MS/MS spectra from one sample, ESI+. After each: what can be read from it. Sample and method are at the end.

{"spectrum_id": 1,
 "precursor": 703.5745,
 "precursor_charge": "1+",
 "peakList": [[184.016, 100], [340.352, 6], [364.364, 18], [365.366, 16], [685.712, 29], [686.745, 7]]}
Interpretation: Tentative formulas, best first: C39H80N2O6P+ (41% of fragment height). RT = 88.4 min

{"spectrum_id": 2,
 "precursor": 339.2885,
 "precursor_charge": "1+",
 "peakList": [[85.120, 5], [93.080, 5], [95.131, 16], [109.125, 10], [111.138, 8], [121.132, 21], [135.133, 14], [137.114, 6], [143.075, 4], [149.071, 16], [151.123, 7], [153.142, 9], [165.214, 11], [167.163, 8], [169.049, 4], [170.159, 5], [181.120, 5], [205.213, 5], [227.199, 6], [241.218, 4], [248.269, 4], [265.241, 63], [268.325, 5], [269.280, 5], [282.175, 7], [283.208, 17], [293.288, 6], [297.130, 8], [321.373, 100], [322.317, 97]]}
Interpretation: Ion formula C21H39O3+; adduct and structure open. This scan alone may not settle the call. Some main peaks are unassigned, so the spectrum may be mixed. RT = 88.5 min

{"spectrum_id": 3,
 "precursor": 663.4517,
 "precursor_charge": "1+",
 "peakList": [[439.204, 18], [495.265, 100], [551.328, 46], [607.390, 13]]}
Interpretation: [M+H]+ of C42H63O4P; probably Tris(2,4-di-tert-butylphenyl)phosphate, CC(C)(C)c1ccc(OP(=O)(Oc2ccc(C(C)(C)C)cc2C(C)(C)C)Oc2ccc(C(C)(C)C)cc2C(C)(C)C)c(C(C)(C)C)c1 or a near isomer. Likely class: Organic phosphoric acids and derivatives. RT = 88.6 min.
Assigned peaks: m/z 439.204 C26H32O4P+; m/z 495.265 C30H40O4P+; m/z 551.328 C34H48O4P+; m/z 607.390 C38H56O4P+
Possible structures for C42H63O4P [M+H]+ (probability): Tris(2,4-di-tert-butylphenyl)phosphate, CC(C)(C)c1ccc(OP(=O)(Oc2ccc(C(C)(C)C)cc2C(C)(C)C)Oc2ccc(C(C)(C)C)cc2C(C)(C)C)c(C(C)(C)C)c1 0.43; tris(3,5-ditert-butylphenyl) phosphate, CC(C)(C)c1cc(OP(=O)(Oc2cc(C(C)(C)C)cc(C(C)(C)C)c2)Oc2cc(C(C)(C)C)cc(C(C)(C)C)c2)cc(C(C)(C)C)c1 0.04; not listed 0.53

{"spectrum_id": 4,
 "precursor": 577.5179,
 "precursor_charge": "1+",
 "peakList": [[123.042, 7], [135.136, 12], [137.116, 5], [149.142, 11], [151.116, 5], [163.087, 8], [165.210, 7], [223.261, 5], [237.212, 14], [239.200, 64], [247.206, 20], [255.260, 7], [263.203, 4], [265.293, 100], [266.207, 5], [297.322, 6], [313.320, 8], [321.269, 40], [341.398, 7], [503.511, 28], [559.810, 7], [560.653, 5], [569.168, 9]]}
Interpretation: Ion formula C37H69O4+; adduct and structure open. This scan alone may not settle the call. RT = 88.7 min

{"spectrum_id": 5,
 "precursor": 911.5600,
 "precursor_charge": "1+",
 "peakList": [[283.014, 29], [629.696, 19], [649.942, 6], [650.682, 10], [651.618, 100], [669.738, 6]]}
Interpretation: Ion formula probably C47H85NaO13P+. RT = 88.9 min

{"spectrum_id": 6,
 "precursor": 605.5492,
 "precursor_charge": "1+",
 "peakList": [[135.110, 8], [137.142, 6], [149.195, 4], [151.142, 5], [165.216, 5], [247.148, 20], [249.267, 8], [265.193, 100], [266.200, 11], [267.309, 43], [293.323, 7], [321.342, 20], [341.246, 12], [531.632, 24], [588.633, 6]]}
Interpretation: Ion formula C39H73O4+; adduct and structure open. This scan alone may not settle the call. RT = 89.2 min

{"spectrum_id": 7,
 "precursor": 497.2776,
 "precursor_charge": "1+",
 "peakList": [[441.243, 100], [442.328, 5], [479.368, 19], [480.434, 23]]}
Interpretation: Ion formula C28H43NaO4P+; adduct and structure open. This ion alone may not settle the call. Some main peaks are unassigned, so the spectrum may be mixed. RT = 89.5 min

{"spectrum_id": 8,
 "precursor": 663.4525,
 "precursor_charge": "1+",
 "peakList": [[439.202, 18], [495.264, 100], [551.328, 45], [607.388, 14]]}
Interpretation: [M+H]+ of C42H63O4P; probably Tris(2,4-di-tert-butylphenyl)phosphate, CC(C)(C)c1ccc(OP(=O)(Oc2ccc(C(C)(C)C)cc2C(C)(C)C)Oc2ccc(C(C)(C)C)cc2C(C)(C)C)c(C(C)(C)C)c1 or a near isomer. Likely class: Organic phosphoric acids and derivatives. RT = 89.6 min.
Assigned peaks: m/z 439.202 C26H32O4P+; m/z 495.264 C30H40O4P+; m/z 551.328 C34H48O4P+; m/z 607.388 C38H56O4P+
Possible structures for C42H63O4P [M+H]+ (probability): Tris(2,4-di-tert-butylphenyl)phosphate, CC(C)(C)c1ccc(OP(=O)(Oc2ccc(C(C)(C)C)cc2C(C)(C)C)Oc2ccc(C(C)(C)C)cc2C(C)(C)C)c(C(C)(C)C)c1 0.43; tris(3,5-ditert-butylphenyl) phosphate, CC(C)(C)c1cc(OP(=O)(Oc2cc(C(C)(C)C)cc(C(C)(C)C)c2)Oc2cc(C(C)(C)C)cc(C(C)(C)C)c2)cc(C(C)(C)C)c1 0.04; not listed 0.53

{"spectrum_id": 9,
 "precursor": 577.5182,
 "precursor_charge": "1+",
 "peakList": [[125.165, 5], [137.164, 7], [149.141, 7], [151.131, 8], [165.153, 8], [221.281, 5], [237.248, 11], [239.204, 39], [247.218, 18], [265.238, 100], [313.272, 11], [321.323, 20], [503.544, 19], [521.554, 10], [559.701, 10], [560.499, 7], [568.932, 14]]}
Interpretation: Ion formula C37H69O4+; adduct and structure open. This scan alone may not settle the call. Some main peaks are unassigned, so the spectrum may be mixed. RT = 89.8 min

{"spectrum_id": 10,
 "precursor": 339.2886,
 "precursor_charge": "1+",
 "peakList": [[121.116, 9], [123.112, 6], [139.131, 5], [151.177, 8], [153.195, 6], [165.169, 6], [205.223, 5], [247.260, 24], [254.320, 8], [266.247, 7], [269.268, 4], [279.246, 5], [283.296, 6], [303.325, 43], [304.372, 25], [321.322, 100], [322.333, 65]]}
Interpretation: Ion formula C21H39O3+; adduct and structure open. This scan alone may not settle the call. Some main peaks are unassigned, so the spectrum may be mixed. RT = 89.8 min

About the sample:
Source: Homo sapiens
Instrument: LTQ Orbitrap Velos
Preparation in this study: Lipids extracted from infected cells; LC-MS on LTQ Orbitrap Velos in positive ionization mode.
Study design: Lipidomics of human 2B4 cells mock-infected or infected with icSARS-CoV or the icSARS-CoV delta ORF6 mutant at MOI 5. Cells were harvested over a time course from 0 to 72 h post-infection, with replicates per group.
This injection: method: lipidomics, positive ionization, LTQ Orbitrap Velos; time: 72 h post-infection; treatment: icSARS-CoV infection; strain: 2B4; dose: MOI 5; material: cells
Data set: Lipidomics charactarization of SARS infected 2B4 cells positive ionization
